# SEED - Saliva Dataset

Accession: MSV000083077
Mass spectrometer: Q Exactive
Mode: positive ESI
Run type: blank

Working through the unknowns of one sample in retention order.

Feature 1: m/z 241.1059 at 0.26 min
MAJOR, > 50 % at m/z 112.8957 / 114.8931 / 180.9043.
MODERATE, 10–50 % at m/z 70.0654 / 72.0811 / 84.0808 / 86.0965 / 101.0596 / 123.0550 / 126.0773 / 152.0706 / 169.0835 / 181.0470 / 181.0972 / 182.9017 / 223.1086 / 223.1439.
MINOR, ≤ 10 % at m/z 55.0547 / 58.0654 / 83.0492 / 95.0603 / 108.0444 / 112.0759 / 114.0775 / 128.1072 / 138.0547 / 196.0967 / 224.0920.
The ion is C8H18KN4O2+. This ion alone may not settle the call.

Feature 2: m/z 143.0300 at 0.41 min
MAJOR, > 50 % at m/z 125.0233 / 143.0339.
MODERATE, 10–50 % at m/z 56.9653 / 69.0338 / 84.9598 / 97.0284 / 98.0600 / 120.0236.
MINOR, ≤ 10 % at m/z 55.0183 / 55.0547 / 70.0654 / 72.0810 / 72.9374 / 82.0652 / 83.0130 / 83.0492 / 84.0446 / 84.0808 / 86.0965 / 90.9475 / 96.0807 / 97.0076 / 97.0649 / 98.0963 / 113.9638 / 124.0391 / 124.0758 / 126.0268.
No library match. No formula scored well.

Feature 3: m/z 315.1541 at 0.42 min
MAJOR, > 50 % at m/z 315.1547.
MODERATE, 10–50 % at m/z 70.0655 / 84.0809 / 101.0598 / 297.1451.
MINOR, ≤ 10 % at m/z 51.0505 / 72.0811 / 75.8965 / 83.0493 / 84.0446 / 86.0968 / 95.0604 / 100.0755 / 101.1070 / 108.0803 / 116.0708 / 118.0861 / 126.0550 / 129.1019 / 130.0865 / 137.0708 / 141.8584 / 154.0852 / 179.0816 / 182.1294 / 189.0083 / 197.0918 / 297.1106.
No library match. Tentative formulas, best first: C14H23N2O6+ 0.85. The first would be C14H22N2O6 as [M+H]+. If C14H23N2O6+: main product ions: 297.1451 C14H21N2O5+, 197.0918 C9H13N2O3+, 179.0816 C9H11N2O2+, 137.0708 C7H9N2O+, 130.0865 C6H12NO2+, 129.1019 C6H13N2O+, 126.0550 C6H8NO2+, 118.0861 C5H12NO2+, 116.0708 C5H10NO2+, 108.0803 C7H10N+, 101.1070 C5H13N2+, 101.0598 C5H9O2+, 100.0755 C5H10NO+, 95.0604 C5H7N2+, 86.0968 C5H12N+, 84.0809 C5H10N+, 84.0446 C4H6NO+, 83.0493 C5H7O+, 72.0811 C4H10N+, 70.0655 C4H8N+.

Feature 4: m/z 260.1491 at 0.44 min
MAJOR, > 50 % at m/z 130.0864 [C6H12NO2+] / 260.1486 [precursor].
MODERATE, 10–50 % at m/z 55.0547 [C4H7+] / 83.0492 [C5H7O+] / 84.0808 [C5H10N+] / 86.0966 [C5H12N+] / 100.0756 [C5H10NO+] / 101.0597 [C5H9O2+] / 112.0756 [C6H10NO+] / 118.0862 [C5H12NO2+] / 129.1019 / 144.1019 [C7H14NO2+] / 147.1129 / 182.1183 [C10H16NO2+ loss of C2H6O3] / 224.1283 [C12H18NO3+ loss of 2 H2O] / 242.1025 / 243.1340.
MINOR, ≤ 10 % at m/z 70.0653 [C4H8N+] / 96.0806 [C6H10N+] / 116.0707 [C5H10NO2+] / 116.1067 [C6H14NO+] / 125.0602 [C7H9O2+] / 128.0702 [C6H10NO2+] / 142.0862 [C7H12NO2+] / 148.0607 [C5H10NO4+] / 196.1331 [C11H18NO2+ loss of CH2O2 + H2O] / 202.1070 [C9H16NO4+ loss of C3H6O] / 242.1387 [C12H20NO4+ loss of H2O].
Best ion formula, uncertain: C12H22NO5+. This scan alone may not settle the call. Estimated probability 0.72.

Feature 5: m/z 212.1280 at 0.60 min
MAJOR, > 50 % at m/z 212.1280 [precursor].
MODERATE, 10–50 % at m/z 70.0654 [C4H8N+] / 112.0758 [C6H10NO+].
MINOR, ≤ 10 % at m/z 55.0546 [C4H7+] / 82.0652 [C5H8N+] / 83.0491 [C5H7O+] / 84.0810 [C5H10N+] / 84.9596 / 86.0967 [C5H12N+] / 88.0756 [C4H10NO+] / 94.0652 [C6H8N+] / 95.0493 [C6H7O+] / 100.0758 [C5H10NO+] / 101.0598 [C5H9O2+] / 111.0437 [C6H7O2+] / 111.0554 / 111.0916 / 112.0394 [C5H6NO2+] / 135.0914 / 138.0782 / 148.0762 [C9H10NO+ loss of C2H8O2] / 166.0858 [C9H12NO2+ loss of C2H6O] / 177.1022 / 188.9238 / 193.9299 / 194.0813 / 194.1170 [C11H16NO2+ loss of H2O] / 195.1136.
Likely formula C11H17NO3 ([M+H]+, ion C11H18NO3+). Estimated probability 0.74.

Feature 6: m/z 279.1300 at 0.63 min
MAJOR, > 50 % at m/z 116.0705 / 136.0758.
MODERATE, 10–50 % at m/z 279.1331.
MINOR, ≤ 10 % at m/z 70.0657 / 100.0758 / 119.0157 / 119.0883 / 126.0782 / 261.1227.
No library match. Tentative formulas, best first: C9H19N4O6+ 0.71. The first would be C9H18N4O6 as [M+H]+. If C9H19N4O6+: assigned ions: 136.0758 C8H10NO+, 116.0705 C5H10NO2+, 100.0758 C5H10NO+, 70.0657 C4H8N+.

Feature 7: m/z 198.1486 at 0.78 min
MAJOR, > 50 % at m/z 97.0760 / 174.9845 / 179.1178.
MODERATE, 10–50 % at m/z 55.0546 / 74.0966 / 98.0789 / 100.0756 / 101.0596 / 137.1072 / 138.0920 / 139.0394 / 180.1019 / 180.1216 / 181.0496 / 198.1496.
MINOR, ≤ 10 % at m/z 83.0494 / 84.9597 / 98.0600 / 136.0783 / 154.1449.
The ion is C11H20NO2+. This ion alone may not settle the call.

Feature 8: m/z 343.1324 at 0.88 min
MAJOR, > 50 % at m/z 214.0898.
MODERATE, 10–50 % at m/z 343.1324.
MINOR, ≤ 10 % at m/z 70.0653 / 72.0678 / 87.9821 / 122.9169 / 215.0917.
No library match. Tentative formulas, best first: C15H23N2O5S+ 0.45. Precursor loses C5H7NO3 to 214.0898. Fragments with one fitting formula: 70.0653 C4H8N+.

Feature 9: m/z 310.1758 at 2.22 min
MAJOR, > 50 % at m/z 310.1757 [precursor].
MODERATE, 10–50 % at m/z 210.1231 [C10H16N3O2+].
MINOR, ≤ 10 % at m/z 70.0653 [C4H8N+] / 101.0596 [C5H9O2+].
Likely formula C15H23N3O4 ([M+H]+, ion C15H24N3O4+). Estimated probability 0.83.
Candidates for C15H23N3O4 [M+H]+, with the chance of each: Cc1cc(CNC(=O)C2CCCN2C(=O)OC(C)(C)C)no1: 0.14 | none of these: 0.86

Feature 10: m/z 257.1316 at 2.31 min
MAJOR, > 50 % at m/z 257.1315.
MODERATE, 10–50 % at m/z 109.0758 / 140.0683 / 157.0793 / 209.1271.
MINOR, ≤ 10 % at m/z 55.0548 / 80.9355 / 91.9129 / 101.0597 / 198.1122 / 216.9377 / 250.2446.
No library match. No formula scored well. Fragments with one fitting formula: 109.0758 C6H9N2+, 101.0597 C5H9O2+.

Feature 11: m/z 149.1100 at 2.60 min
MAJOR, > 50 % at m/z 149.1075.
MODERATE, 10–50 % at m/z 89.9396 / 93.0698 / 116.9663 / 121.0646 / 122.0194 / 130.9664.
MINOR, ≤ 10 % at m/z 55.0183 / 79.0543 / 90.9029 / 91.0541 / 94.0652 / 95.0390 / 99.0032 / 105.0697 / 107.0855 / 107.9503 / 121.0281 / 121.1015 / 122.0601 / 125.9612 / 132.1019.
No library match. No formula scored well.

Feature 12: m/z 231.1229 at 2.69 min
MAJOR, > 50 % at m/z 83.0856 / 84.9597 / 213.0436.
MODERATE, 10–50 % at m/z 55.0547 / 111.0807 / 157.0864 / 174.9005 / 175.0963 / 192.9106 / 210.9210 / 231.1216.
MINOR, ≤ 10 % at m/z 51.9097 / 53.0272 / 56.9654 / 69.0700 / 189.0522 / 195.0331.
The ion is C11H19O5+. This scan alone may not settle the call.

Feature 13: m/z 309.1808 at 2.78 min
MAJOR, > 50 % at m/z 309.1811 [precursor].
MODERATE, 10–50 % at m/z 82.0652 [C5H8N+] / 182.1178 [C10H16NO2+].
MINOR, ≤ 10 % at m/z 70.0199 / 104.9231 / 132.0807 [C9H10N+] / 164.1074 [C10H14NO+] / 210.0759 [C10H12NO4+ loss of C6H13N] / 229.0676 / 296.2298.
Likely formula C16H24N2O4 ([M+H]+, ion C16H25N2O4+). Estimated probability 0.78.

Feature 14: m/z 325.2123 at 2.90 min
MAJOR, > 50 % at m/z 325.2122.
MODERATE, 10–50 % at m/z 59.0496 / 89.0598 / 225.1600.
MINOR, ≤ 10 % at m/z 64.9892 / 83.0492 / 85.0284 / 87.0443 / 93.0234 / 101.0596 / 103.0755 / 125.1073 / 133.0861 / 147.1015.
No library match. Tentative formulas, best first: C17H29N2O4+ 0.81. If C17H29N2O4+: peaks explained: 225.1600 C12H21N2O2+, 147.1015 C7H15O3+, 125.1073 C7H13N2+, 103.0755 C5H11O2+, 101.0596 C5H9O2+, 87.0443 C4H7O2+, 83.0492 C5H7O+, 59.0496 C3H7O+.

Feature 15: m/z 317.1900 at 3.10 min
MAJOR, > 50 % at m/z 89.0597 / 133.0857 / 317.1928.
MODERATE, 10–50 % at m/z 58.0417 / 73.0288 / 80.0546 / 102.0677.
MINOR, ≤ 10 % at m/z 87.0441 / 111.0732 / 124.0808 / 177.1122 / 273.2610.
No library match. No formula scored well. Fragments with one fitting formula: 133.0857 C6H13O3+, 89.0597 C4H9O2+, 73.0288 C3H5O2+.

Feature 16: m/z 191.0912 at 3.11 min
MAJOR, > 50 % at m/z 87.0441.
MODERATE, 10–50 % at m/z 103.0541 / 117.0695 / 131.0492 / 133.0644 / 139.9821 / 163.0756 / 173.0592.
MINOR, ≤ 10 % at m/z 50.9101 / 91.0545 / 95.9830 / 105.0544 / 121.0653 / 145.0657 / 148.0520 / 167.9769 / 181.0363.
Likely formula C8H14O5 ([M+H]+, ion C8H15O5+).

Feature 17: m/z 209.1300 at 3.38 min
MAJOR, > 50 % at m/z 209.1286 [precursor].
MODERATE, 10–50 % at m/z 149.0595 [C9H9O2+ loss of C2H8N2] / 163.1231 [C10H15N2+ loss of CH2O2] / 177.0547 / 191.1181 [C11H15N2O+ loss of H2O].
MINOR, ≤ 10 % at m/z 84.9597 / 91.0540 [C7H7+] / 95.0486 [C6H7O+] / 121.0648 [C8H9O+ loss of C3H8N2O] / 125.0597 [C7H9O2+ loss of C4H8N2] / 144.9920 / 163.1109 / 171.0288 / 181.0838 / 181.0974 [C9H13N2O2+ loss of C2H4] / 186.9646 / 196.8367.
Best ion formula, uncertain: C11H17N2O2+. Estimated probability 0.90.

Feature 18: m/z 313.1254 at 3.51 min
MAJOR, > 50 % at m/z 313.1244 [precursor].
MODERATE, 10–50 % at m/z 209.0782 [C9H14NaO4+] / 213.0729 [C8H14NaO5+].
MINOR, ≤ 10 % at m/z 151.1728 / 227.0886 [C9H16NaO5+ loss of C4H6O2].
Likely formula C13H22O7 ([M+Na]+, ion C13H22NaO7+). Estimated probability 0.72.
Candidates for C13H22O7 [M+Na]+, with the chance of each: COC(=O)CC(C)OC(=O)CC(C)OC(=O)CC(C)O: 0.37 | none of these: 0.63

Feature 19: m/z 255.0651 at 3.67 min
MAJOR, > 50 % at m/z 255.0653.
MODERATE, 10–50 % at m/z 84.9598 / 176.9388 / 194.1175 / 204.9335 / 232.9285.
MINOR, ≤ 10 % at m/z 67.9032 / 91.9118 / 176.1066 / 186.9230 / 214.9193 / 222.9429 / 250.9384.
Likely inorganic or metal-containing ion. Estimated probability 0.80.
